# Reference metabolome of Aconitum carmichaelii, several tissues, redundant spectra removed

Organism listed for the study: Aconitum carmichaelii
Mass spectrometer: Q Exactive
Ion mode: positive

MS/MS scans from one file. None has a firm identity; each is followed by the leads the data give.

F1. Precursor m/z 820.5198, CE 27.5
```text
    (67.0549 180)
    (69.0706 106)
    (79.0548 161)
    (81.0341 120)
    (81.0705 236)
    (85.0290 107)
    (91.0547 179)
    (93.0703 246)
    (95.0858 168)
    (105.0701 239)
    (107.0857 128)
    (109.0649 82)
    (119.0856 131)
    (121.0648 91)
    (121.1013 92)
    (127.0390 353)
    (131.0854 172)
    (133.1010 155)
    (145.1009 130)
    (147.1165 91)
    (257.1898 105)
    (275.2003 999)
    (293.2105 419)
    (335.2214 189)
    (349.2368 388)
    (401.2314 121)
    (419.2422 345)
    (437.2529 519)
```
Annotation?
Best ion formula, uncertain: C45H74NO12+. Estimated probability 0.81.
Assigned peaks: m/z 437.2529 C24H37O7+; m/z 419.2422 C24H35O6+; m/z 401.2314 C24H33O5+; m/z 349.2368 C21H33O4+; m/z 335.2214 C20H31O4+; m/z 293.2105 C18H29O3+; m/z 275.2003 C18H27O2+; m/z 257.1898 C18H25O+; m/z 147.1165 C11H15+; m/z 145.1009 C11H13+; m/z 133.1010 C10H13+; m/z 131.0854 C10H11+; m/z 127.0390 C6H7O3+; m/z 121.1013 C9H13+; m/z 121.0648 C8H9O+; m/z 119.0856 C9H11+; m/z 109.0649 C7H9O+; m/z 107.0857 C8H11+; m/z 105.0701 C8H9+; m/z 95.0858 C7H11+; m/z 93.0703 C7H9+; m/z 91.0547 C7H7+; m/z 85.0290 C4H5O2+; m/z 81.0705 C6H9+; m/z 81.0341 C5H5O+; m/z 79.0548 C6H7+; m/z 69.0706 C5H9+; m/z 67.0549 C5H7+
Ranked candidates for C45H70O12 [M+NH4]+: arabidopside B, CCC=CCC1C(=O)C=CC1CCCCCCCC(=O)OCC(COC1OC(CO)C(O)C(O)C1O)OC(=O)CCCCCCCC1C=CC(=O)C1CC=CCC: 38%; not listed: 62%

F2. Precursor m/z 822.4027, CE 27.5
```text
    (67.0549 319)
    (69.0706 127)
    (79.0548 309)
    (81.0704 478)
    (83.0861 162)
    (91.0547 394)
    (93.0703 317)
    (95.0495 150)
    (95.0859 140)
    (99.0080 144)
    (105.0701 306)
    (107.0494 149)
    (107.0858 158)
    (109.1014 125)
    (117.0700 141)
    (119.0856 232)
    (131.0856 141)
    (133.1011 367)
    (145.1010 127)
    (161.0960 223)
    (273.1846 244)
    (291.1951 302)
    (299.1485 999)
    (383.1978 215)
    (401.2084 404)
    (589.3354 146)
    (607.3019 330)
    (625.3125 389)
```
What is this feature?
Fragments with one fitting formula: 145.1010 C11H13+, 133.1011 C10H13+, 131.0856 C10H11+, 119.0856 C9H11+, 117.0700 C9H9+, 109.1014 C8H13+, 107.0858 C8H11+, 107.0494 C7H7O+, 105.0701 C8H9+, 99.0080 C4H3O3+, 95.0859 C7H11+, 95.0495 C6H7O+, 93.0703 C7H9+, 91.0547 C7H7+, 83.0861 C6H11+, 81.0704 C6H9+, 79.0548 C6H7+, 69.0706 C5H9+, 67.0549 C5H7+. Formula: undetermined. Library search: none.

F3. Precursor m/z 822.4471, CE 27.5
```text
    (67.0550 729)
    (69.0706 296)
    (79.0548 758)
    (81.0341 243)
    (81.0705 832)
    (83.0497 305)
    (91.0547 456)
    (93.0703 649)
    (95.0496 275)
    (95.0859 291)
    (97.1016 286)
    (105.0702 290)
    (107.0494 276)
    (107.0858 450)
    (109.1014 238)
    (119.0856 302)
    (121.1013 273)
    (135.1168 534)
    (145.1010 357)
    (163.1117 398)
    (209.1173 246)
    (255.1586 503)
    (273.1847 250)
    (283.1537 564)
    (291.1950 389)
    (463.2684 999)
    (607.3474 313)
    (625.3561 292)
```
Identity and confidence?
Fragments with one fitting formula: 163.1117 C11H15O+, 145.1010 C11H13+, 135.1168 C10H15+, 121.1013 C9H13+, 119.0856 C9H11+, 109.1014 C8H13+, 107.0858 C8H11+, 107.0494 C7H7O+, 105.0702 C8H9+, 97.1016 C7H13+, 95.0859 C7H11+, 95.0496 C6H7O+, 93.0703 C7H9+, 91.0547 C7H7+, 83.0497 C5H7O+, 81.0705 C6H9+, 81.0341 C5H5O+, 79.0548 C6H7+, 69.0706 C5H9+, 67.0550 C5H7+. Formula: undetermined. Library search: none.

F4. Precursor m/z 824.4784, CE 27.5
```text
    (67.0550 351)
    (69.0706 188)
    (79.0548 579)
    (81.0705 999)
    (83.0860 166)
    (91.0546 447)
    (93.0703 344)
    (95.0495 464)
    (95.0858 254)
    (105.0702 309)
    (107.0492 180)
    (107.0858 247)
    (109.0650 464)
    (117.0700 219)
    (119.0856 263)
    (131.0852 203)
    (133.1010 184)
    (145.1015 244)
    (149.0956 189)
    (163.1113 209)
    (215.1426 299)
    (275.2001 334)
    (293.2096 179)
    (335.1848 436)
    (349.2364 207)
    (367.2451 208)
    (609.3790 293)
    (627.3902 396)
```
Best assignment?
Best ion formula, uncertain: C43H70NO14+. Estimated probability 0.77.
Assigned peaks: m/z 627.3902 C37H55O8+ (C6H15NO6 lost); m/z 349.2364 C21H33O4+; m/z 335.1848 C19H27O5+; m/z 275.2001 C18H27O2+; m/z 215.1426 C15H19O+; m/z 163.1113 C11H15O+; m/z 149.0956 C10H13O+; m/z 145.1015 C11H13+; m/z 133.1010 C10H13+; m/z 131.0852 C10H11+; m/z 119.0856 C9H11+; m/z 117.0700 C9H9+; m/z 109.0650 C7H9O+; m/z 107.0858 C8H11+; m/z 107.0492 C7H7O+; m/z 105.0702 C8H9+; m/z 95.0858 C7H11+; m/z 95.0495 C6H7O+; m/z 93.0703 C7H9+; m/z 91.0546 C7H7+; m/z 83.0860 C6H11+; m/z 81.0705 C6H9+; m/z 79.0548 C6H7+; m/z 69.0706 C5H9+; m/z 67.0550 C5H7+

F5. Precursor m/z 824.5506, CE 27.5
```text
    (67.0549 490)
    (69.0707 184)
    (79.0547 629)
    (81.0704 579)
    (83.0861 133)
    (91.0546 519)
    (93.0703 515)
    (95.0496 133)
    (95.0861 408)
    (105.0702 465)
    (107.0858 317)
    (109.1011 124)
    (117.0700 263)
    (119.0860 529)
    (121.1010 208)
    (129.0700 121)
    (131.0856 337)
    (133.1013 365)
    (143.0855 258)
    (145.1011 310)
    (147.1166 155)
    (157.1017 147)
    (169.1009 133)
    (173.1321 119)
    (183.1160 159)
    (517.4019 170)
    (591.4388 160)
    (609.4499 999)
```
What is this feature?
Best ion formula, uncertain: C45H78NO12+. Estimated probability 0.51.
Assigned peaks: m/z 173.1321 C13H17+; m/z 169.1009 C13H13+; m/z 157.1017 C12H13+; m/z 147.1166 C11H15+; m/z 145.1011 C11H13+; m/z 143.0855 C11H11+; m/z 133.1013 C10H13+; m/z 131.0856 C10H11+; m/z 129.0700 C10H9+; m/z 121.1010 C9H13+; m/z 119.0860 C9H11+; m/z 117.0700 C9H9+; m/z 109.1011 C8H13+; m/z 107.0858 C8H11+; m/z 105.0702 C8H9+; m/z 95.0861 C7H11+; m/z 95.0496 C6H7O+; m/z 93.0703 C7H9+; m/z 91.0546 C7H7+; m/z 83.0861 C6H11+; m/z 81.0704 C6H9+; m/z 79.0547 C6H7+; m/z 69.0707 C5H9+; m/z 67.0549 C5H7+

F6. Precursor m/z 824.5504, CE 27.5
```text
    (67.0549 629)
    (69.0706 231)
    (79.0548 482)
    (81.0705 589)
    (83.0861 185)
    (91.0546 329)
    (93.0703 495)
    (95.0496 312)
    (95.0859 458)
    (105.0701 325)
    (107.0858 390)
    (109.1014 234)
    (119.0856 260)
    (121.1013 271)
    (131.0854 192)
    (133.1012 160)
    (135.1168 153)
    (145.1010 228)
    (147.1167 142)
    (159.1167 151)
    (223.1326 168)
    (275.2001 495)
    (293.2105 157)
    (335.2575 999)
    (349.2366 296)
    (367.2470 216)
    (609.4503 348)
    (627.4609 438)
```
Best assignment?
Fragments with one fitting formula: 159.1167 C12H15+, 147.1167 C11H15+, 145.1010 C11H13+, 135.1168 C10H15+, 133.1012 C10H13+, 131.0854 C10H11+, 121.1013 C9H13+, 119.0856 C9H11+, 109.1014 C8H13+, 107.0858 C8H11+, 105.0701 C8H9+, 95.0859 C7H11+, 95.0496 C6H7O+, 93.0703 C7H9+, 91.0546 C7H7+, 83.0861 C6H11+, 81.0705 C6H9+, 79.0548 C6H7+, 69.0706 C5H9+, 67.0549 C5H7+. Formula: undetermined. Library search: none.

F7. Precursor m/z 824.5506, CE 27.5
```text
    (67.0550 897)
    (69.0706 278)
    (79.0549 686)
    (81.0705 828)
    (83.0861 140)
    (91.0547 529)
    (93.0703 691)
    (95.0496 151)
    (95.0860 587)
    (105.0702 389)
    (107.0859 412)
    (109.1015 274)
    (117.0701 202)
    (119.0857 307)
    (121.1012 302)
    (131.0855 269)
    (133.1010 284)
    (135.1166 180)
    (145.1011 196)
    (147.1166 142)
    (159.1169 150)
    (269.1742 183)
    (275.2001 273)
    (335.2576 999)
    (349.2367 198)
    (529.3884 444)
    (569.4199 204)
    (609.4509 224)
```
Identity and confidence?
Fragments with one fitting formula: 159.1169 C12H15+, 147.1166 C11H15+, 145.1011 C11H13+, 135.1166 C10H15+, 133.1010 C10H13+, 131.0855 C10H11+, 121.1012 C9H13+, 119.0857 C9H11+, 117.0701 C9H9+, 109.1015 C8H13+, 107.0859 C8H11+, 105.0702 C8H9+, 95.0860 C7H11+, 95.0496 C6H7O+, 93.0703 C7H9+, 91.0547 C7H7+, 83.0861 C6H11+, 81.0705 C6H9+, 79.0549 C6H7+, 69.0706 C5H9+, 67.0550 C5H7+. Formula: undetermined. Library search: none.

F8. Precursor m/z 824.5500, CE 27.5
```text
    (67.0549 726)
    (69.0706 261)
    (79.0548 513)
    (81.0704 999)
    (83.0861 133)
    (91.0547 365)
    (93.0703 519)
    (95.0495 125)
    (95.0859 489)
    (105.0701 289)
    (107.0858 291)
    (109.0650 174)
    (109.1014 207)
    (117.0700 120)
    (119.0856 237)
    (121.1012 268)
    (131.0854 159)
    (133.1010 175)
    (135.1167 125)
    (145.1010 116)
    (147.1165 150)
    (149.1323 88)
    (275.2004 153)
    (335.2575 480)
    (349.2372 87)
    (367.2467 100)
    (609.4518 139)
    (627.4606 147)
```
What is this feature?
Fragments with one fitting formula: 149.1323 C11H17+, 147.1165 C11H15+, 145.1010 C11H13+, 135.1167 C10H15+, 133.1010 C10H13+, 131.0854 C10H11+, 121.1012 C9H13+, 119.0856 C9H11+, 117.0700 C9H9+, 109.1014 C8H13+, 109.0650 C7H9O+, 107.0858 C8H11+, 105.0701 C8H9+, 95.0859 C7H11+, 95.0495 C6H7O+, 93.0703 C7H9+, 91.0547 C7H7+, 83.0861 C6H11+, 81.0704 C6H9+, 79.0548 C6H7+, 69.0706 C5H9+, 67.0549 C5H7+. Formula: undetermined. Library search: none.

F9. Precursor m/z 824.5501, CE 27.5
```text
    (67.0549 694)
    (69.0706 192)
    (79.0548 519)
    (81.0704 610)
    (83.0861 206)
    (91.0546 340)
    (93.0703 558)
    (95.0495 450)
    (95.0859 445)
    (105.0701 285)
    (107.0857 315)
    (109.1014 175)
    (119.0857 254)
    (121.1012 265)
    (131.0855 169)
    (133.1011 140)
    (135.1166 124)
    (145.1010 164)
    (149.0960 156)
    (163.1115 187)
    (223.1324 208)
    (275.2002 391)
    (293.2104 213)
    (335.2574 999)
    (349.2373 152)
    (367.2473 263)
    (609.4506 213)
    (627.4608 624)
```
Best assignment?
Fragments with one fitting formula: 145.1010 C11H13+, 135.1166 C10H15+, 133.1011 C10H13+, 131.0855 C10H11+, 121.1012 C9H13+, 119.0857 C9H11+, 109.1014 C8H13+, 107.0857 C8H11+, 105.0701 C8H9+, 95.0859 C7H11+, 95.0495 C6H7O+, 93.0703 C7H9+, 91.0546 C7H7+, 83.0861 C6H11+, 81.0704 C6H9+, 79.0548 C6H7+, 69.0706 C5H9+, 67.0549 C5H7+. Formula: undetermined. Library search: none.

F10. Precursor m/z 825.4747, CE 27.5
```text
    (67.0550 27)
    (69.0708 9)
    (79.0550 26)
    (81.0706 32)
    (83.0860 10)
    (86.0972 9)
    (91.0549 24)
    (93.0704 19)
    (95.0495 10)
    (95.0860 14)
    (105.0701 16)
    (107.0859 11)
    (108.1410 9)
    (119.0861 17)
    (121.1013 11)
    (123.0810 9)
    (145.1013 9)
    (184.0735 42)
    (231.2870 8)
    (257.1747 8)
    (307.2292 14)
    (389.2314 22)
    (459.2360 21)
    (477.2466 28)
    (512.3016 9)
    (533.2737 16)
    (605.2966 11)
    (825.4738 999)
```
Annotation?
Fragments with one fitting formula: 145.1013 C11H13+, 123.0810 C8H11O+, 121.1013 C9H13+, 119.0861 C9H11+, 107.0859 C8H11+, 105.0701 C8H9+, 95.0860 C7H11+, 95.0495 C6H7O+, 93.0704 C7H9+, 91.0549 C7H7+, 86.0972 C5H12N+, 83.0860 C6H11+, 81.0706 C6H9+, 79.0550 C6H7+, 67.0550 C5H7+. Formula: undetermined. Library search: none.

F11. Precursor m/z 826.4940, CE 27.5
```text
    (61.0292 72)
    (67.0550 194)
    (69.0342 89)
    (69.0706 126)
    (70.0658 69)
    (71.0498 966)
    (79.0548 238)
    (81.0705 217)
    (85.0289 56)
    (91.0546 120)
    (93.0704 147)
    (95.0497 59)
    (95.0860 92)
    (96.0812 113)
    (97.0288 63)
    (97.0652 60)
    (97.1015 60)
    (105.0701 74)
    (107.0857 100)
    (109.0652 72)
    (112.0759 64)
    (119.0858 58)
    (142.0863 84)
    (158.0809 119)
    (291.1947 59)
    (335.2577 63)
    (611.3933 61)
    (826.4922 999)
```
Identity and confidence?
Fragments with one fitting formula: 142.0863 C7H12NO2+, 119.0858 C9H11+, 112.0759 C6H10NO+, 109.0652 C7H9O+, 107.0857 C8H11+, 105.0701 C8H9+, 97.1015 C7H13+, 97.0652 C6H9O+, 97.0288 C5H5O2+, 96.0812 C6H10N+, 95.0860 C7H11+, 95.0497 C6H7O+, 93.0704 C7H9+, 91.0546 C7H7+, 85.0289 C4H5O2+, 81.0705 C6H9+, 79.0548 C6H7+, 71.0498 C4H7O+, 70.0658 C4H8N+, 69.0706 C5H9+, 69.0342 C4H5O+, 67.0550 C5H7+, 61.0292 C2H5O2+. Formula: undetermined. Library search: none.

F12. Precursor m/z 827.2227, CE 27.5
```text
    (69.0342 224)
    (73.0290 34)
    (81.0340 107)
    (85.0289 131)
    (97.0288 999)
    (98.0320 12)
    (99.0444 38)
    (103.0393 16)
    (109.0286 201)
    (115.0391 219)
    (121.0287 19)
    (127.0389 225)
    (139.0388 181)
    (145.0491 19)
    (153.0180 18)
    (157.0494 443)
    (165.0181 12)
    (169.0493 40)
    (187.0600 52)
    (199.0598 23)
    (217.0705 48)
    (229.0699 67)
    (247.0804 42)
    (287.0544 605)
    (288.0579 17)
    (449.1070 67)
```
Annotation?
C36H43O22+; most likely C36H42O22 as [M+H]+. No structure assigned. Likely class: Flavonoids. Estimated probability 0.87.
Assigned peaks: m/z 449.1070 C21H21O11+; m/z 287.0544 C15H11O6+; m/z 247.0804 C10H15O7+; m/z 229.0699 C10H13O6+; m/z 217.0705 C9H13O6+; m/z 187.0600 C8H11O5+; m/z 169.0493 C8H9O4+; m/z 157.0494 C7H9O4+; m/z 139.0388 C7H7O3+; m/z 127.0389 C6H7O3+; m/z 115.0391 C5H7O3+; m/z 109.0286 C6H5O2+; m/z 97.0288 C5H5O2+; m/z 85.0289 C4H5O2+; m/z 81.0340 C5H5O+; m/z 69.0342 C4H5O+

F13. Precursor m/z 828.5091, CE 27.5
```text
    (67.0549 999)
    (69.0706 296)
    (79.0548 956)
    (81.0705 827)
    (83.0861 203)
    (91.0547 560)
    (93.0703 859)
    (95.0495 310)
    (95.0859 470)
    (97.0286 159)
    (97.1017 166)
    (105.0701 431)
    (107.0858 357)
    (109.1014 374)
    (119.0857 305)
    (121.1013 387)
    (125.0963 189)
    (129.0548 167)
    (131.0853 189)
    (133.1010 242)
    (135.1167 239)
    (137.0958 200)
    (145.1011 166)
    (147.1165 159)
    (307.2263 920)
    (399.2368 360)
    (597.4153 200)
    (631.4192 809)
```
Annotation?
Best ion formula, uncertain: C43H74NO14+. Estimated probability 0.63.
Assigned peaks: m/z 631.4192 C37H59O8+ (C6H15NO6 lost); m/z 399.2368 C21H35O7+; m/z 307.2263 C19H31O3+; m/z 147.1165 C11H15+; m/z 145.1011 C11H13+; m/z 137.0958 C9H13O+; m/z 135.1167 C10H15+; m/z 133.1010 C10H13+; m/z 131.0853 C10H11+; m/z 129.0548 C6H9O3+; m/z 125.0963 C8H13O+; m/z 121.1013 C9H13+; m/z 119.0857 C9H11+; m/z 109.1014 C8H13+; m/z 107.0858 C8H11+; m/z 105.0701 C8H9+; m/z 97.1017 C7H13+; m/z 97.0286 C5H5O2+; m/z 95.0859 C7H11+; m/z 95.0495 C6H7O+; m/z 93.0703 C7H9+; m/z 91.0547 C7H7+; m/z 83.0861 C6H11+; m/z 81.0705 C6H9+; m/z 79.0548 C6H7+; m/z 69.0706 C5H9+; m/z 67.0549 C5H7+

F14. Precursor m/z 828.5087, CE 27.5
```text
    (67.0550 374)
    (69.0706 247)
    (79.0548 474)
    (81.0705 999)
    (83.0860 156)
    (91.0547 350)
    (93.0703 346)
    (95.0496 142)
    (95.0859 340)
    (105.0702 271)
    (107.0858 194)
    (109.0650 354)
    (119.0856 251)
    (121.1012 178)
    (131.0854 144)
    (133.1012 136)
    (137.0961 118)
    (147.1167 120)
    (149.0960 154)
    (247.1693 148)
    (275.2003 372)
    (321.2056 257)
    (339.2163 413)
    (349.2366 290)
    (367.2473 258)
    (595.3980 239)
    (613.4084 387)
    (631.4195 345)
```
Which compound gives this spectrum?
Fragments with one fitting formula: 147.1167 C11H15+, 137.0961 C9H13O+, 133.1012 C10H13+, 131.0854 C10H11+, 121.1012 C9H13+, 119.0856 C9H11+, 109.0650 C7H9O+, 107.0858 C8H11+, 105.0702 C8H9+, 95.0859 C7H11+, 95.0496 C6H7O+, 93.0703 C7H9+, 91.0547 C7H7+, 83.0860 C6H11+, 81.0705 C6H9+, 79.0548 C6H7+, 69.0706 C5H9+, 67.0550 C5H7+. Formula: undetermined. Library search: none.

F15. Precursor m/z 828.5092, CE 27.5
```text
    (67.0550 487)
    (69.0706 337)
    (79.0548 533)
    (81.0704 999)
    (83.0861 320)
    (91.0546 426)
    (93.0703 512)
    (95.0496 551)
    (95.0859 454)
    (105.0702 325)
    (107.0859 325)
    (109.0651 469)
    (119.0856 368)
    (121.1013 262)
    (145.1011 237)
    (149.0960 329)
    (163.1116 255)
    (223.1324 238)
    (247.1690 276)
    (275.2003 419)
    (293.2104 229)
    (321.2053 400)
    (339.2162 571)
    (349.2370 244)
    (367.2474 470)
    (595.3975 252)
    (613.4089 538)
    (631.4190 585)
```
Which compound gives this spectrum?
Fragments with one fitting formula: 145.1011 C11H13+, 121.1013 C9H13+, 119.0856 C9H11+, 109.0651 C7H9O+, 107.0859 C8H11+, 105.0702 C8H9+, 95.0859 C7H11+, 95.0496 C6H7O+, 93.0703 C7H9+, 91.0546 C7H7+, 83.0861 C6H11+, 81.0704 C6H9+, 79.0548 C6H7+, 69.0706 C5H9+, 67.0550 C5H7+. Formula: undetermined. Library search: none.
